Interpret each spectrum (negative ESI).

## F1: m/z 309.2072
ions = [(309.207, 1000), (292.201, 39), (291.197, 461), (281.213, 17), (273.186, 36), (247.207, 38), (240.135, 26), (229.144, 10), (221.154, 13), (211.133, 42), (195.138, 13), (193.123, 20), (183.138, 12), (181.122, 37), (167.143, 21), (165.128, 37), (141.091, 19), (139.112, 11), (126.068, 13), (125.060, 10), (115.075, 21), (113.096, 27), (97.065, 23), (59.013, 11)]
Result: Mass differences fit H2O to 291.197. Candidate ion formulas, none certain: C18H29O4- (score 0.91, explains 33%). If C18H29O4-: fragment formulas: 291.197 C18H27O3-, 273.186 C18H25O2-, 247.207 C17H27O-, 211.133 C12H19O3-, 165.128 C11H17O-, 141.091 C8H13O2-. CE 27.5.

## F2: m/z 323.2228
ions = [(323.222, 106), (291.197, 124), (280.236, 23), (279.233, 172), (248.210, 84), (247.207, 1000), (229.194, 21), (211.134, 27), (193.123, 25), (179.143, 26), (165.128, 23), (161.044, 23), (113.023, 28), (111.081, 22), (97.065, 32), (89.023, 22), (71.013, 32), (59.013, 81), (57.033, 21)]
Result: C19H31O4-; most likely C19H32O4 as [M-H]-. No structure assigned. Confidence 0.80. CE 27.5.
Peak assignments: m/z 247.207 C17H27O- (loss of C2H4O3); m/z 279.233 C18H31O2- (loss of CO2); m/z 291.197 C18H27O3- (loss of CH4O); m/z 323.222 C19H31O4- (precursor)

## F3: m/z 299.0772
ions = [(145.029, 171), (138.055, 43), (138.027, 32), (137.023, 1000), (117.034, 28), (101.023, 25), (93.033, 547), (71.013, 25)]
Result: Candidate ion formulas, none certain: C14H11N4O4- (score 0.08, explains 85%). CE 27.5.

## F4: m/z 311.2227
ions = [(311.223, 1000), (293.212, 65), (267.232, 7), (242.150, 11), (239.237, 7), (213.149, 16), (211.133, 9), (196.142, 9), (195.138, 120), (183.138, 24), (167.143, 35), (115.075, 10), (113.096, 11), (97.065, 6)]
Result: Best ion formula, uncertain: C18H31O4-. The call may need more than this one scan. CE 27.5.

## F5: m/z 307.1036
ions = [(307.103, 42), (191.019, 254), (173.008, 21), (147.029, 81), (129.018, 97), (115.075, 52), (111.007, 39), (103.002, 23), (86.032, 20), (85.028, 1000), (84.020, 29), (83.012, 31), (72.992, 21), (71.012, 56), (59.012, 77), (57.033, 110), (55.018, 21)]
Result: C12H19O9-; most likely C12H20O9 as [M-H]-. No structure assigned. CE 27.5.

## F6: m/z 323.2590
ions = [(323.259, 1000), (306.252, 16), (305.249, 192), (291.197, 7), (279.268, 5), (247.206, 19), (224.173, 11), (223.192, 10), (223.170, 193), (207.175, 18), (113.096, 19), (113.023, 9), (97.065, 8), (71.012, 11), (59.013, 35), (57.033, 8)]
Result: Likely the lipid FA 20:2;O (C20H36O3, [M-H]-). Confidence 0.76. CE 27.5.
Peak assignments: m/z 223.170 C14H23O2- (loss of C6H12O); m/z 247.206 C17H27O- (loss of C3H8O2); m/z 305.249 C20H33O2- (loss of H2O); m/z 323.259 C20H35O3- (precursor)

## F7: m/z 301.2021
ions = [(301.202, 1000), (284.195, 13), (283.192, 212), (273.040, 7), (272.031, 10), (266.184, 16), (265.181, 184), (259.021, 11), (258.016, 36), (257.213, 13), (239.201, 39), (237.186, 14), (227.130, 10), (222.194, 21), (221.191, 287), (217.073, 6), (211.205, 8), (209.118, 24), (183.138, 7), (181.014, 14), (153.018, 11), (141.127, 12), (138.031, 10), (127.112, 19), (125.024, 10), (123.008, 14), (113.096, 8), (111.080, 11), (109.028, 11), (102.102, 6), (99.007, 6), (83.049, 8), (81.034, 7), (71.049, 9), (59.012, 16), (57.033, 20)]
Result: Tentatively xi-8-Hydroxyhexadecanedioic acid, O=C(O)CCCCCCCC(O)CCCCCCC(=O)O or a related isomer (C16H30O5, [M-H]-). Class: Fatty Acyls. Confidence 0.51. CE 27.5.
Peak assignments: m/z 221.191 C15H25O- (loss of CH4O4); m/z 237.186 C15H25O2- (loss of CH2O2 + H2O); m/z 239.201 C15H27O2- (loss of CH2O3); m/z 257.213 C15H29O3- (loss of CO2); m/z 265.181 C16H25O3- (loss of 2 H2O); m/z 283.192 C16H27O4- (loss of H2O); m/z 301.202 C16H29O5- (precursor)
Chance of each structure for C16H30O5 [M-H]-: xi-8-Hydroxyhexadecanedioic acid, O=C(O)CCCCCCCC(O)CCCCCCC(=O)O, p=34%; xi-7-Hydroxyhexadecanedioic acid, O=C(O)CCCCCCCCC(O)CCCCCC(=O)O, p=8%; 5-hydroxyhexadecanedioic acid, O=C(O)CCCCCCCCCCC(O)CCCC(=O)O, p=5%; not listed, p=53%

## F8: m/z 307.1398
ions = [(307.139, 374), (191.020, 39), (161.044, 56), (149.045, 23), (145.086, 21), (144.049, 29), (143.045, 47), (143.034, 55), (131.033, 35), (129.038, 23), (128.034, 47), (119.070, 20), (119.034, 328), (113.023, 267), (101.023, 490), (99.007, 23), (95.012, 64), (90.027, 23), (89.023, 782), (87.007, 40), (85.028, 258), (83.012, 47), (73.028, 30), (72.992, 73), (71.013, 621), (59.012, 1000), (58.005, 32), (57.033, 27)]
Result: C13H23O8-; most likely C13H24O8 as [M-H]-. No structure assigned. CE 27.5.

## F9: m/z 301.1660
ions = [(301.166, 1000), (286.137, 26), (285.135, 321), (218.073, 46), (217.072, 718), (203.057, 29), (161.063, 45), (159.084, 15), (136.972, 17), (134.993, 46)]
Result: Candidate ion formulas, none certain: C15H25O6- (score 0.44, explains 56%). CE 27.5.

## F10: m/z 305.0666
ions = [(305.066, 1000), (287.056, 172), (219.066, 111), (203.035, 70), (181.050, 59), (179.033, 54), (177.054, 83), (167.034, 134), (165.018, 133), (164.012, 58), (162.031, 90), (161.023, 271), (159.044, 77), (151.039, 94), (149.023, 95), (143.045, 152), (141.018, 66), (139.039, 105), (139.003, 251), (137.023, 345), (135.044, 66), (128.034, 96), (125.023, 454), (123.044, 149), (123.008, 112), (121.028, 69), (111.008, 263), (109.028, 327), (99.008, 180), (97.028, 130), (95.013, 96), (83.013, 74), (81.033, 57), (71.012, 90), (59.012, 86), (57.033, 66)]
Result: Ion formula C15H13O7-; adduct and structure open. CE 27.5.

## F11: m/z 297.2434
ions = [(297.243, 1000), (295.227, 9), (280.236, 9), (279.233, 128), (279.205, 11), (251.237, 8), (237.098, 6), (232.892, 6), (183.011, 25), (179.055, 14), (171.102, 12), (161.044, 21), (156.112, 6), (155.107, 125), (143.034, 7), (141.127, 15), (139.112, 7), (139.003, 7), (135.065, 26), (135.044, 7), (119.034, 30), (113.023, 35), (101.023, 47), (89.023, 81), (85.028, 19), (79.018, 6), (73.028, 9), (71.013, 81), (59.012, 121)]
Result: Ion formula C18H33O3-; adduct and structure open. CE 27.5.

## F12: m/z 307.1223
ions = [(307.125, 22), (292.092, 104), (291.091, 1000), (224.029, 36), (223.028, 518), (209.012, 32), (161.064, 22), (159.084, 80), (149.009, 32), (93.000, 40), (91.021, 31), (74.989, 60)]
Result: Candidate ion formulas, none certain: C13H23O6S- (score 0.09, explains 43%). CE 27.5.

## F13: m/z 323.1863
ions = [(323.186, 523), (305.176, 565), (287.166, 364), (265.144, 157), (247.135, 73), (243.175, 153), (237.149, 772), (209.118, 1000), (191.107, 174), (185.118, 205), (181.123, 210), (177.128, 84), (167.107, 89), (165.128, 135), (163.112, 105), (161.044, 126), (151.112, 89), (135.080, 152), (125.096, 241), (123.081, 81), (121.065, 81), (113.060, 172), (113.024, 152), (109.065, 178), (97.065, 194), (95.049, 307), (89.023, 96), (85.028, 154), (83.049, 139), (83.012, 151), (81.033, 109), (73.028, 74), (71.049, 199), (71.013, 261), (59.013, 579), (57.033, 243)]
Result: Mass differences fit H2O to 305.176, 2 H2O to 287.166. CE 27.5.

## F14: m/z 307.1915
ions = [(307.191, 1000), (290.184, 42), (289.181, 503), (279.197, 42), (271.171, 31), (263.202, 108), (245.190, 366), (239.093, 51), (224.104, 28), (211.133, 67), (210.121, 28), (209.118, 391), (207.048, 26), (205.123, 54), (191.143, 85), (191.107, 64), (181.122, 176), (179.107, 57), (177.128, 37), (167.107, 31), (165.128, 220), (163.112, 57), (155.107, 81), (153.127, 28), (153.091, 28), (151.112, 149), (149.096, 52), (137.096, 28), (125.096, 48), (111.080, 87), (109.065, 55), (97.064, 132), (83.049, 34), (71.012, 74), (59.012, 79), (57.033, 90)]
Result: Mass differences fit H2O to 289.181, CO2 to 263.202. CE 27.5.

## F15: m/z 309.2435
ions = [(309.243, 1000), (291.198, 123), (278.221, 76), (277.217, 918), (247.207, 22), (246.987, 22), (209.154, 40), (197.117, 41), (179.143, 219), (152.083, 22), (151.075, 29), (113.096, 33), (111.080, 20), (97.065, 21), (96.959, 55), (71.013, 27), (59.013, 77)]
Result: Mass differences fit CH4O to 277.217. Candidate ion formulas, none certain: C19H33O3- (score 0.19, explains 26%). CE 27.5.

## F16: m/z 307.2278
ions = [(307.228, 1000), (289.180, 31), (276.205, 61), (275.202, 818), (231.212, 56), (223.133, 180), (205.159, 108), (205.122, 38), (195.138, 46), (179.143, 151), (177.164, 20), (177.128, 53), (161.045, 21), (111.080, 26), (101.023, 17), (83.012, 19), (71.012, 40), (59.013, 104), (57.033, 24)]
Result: Mass differences fit CH4O to 275.202. Candidate ion formulas, none certain: C19H31O3- (score 0.14, explains 23%). CE 27.5.

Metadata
Species named by the depositors: Bombax ceiba
Instrument: Q Exactive
Project: Reference metabolome of Bombax ceiba, several tissues, redundant spectra removed
